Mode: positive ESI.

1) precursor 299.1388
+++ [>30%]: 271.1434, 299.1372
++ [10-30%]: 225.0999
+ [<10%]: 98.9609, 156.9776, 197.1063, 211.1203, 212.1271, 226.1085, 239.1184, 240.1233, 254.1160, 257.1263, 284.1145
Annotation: Losses from the precursor: CO to 271.1434, C2H2O to 257.1263, CH3NO to 254.1160, C2H4O2 to 239.1184.

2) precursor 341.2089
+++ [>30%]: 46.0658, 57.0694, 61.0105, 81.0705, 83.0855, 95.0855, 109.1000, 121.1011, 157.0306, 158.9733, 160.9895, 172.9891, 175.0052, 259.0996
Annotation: By mass alone: 121.1011 C9H13+, 95.0855 C7H11+, 83.0855 C6H11+, 81.0705 C6H9+, 57.0694 C4H9+, 46.0658 C2H8N+.

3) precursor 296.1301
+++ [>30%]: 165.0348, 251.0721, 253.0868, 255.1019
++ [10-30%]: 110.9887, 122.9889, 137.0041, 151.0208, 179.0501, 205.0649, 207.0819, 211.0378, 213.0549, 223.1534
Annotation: Probably not a sample metabolite as such: iron adduct ion, FeC14H26NO2+. Confidence 0.80.

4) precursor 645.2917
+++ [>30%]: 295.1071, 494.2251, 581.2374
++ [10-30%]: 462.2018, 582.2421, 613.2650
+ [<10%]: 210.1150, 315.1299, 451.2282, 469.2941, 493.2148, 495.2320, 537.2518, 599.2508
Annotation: Tentative composition C35H41N4O8+. Confidence 0.62.
Assigned peaks: 295.1071 = C17H15N2O3+; 315.1299 = C12H19N4O6+; 537.2518 = C32H33N4O4+; 581.2374 = C33H33N4O6+; 599.2508 = C33H35N4O7+; 613.2650 = C34H37N4O7+

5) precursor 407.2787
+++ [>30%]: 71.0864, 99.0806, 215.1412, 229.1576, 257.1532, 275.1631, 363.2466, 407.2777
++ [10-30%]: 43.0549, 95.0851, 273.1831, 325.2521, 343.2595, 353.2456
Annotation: Tentative composition C24H39O5+. Confidence 0.72.
Assigned peaks: 43.0549 = C3H7+; 71.0864 = C5H11+; 95.0851 = C7H11+; 99.0806 = C6H11O+; 215.1412 = C15H19O+; 229.1576 = C16H21O+; 273.1831 = C18H25O2+; 275.1631 = C17H23O3+; 325.2521 = C23H33O+; 353.2456 = C24H33O2+; 407.2777 = C24H39O5+ precursor

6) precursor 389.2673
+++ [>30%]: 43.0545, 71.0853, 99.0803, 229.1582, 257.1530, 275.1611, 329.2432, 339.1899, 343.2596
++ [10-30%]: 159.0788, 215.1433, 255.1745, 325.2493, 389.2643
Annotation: Tentative composition C24H37O4+. Confidence 0.84.
Assigned peaks: 43.0545 = C3H7+; 71.0853 = C5H11+; 99.0803 = C6H11O+; 215.1433 = C15H19O+; 229.1582 = C16H21O+; 255.1745 = C18H23O+; 257.1530 = C17H21O2+; 325.2493 = C23H33O+; 389.2643 = C24H37O4+ precursor

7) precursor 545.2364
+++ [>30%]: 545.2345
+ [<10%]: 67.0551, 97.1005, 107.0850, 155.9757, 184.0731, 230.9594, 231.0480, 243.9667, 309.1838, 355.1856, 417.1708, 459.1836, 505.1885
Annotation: By mass alone: 107.0850 C8H11+, 97.1005 C7H13+, 67.0551 C5H7+.

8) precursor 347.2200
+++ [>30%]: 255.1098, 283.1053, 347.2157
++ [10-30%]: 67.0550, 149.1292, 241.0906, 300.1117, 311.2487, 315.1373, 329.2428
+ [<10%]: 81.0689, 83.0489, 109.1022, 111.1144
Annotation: Tentative composition C19H32NaO4+. Another ion of the same compound would help confirm this. Some main peaks are unassigned, so the spectrum may be mixed.

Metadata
Sample origin: Homo sapiens
MS platform: 6545 Q-TOF LC/MS
Study: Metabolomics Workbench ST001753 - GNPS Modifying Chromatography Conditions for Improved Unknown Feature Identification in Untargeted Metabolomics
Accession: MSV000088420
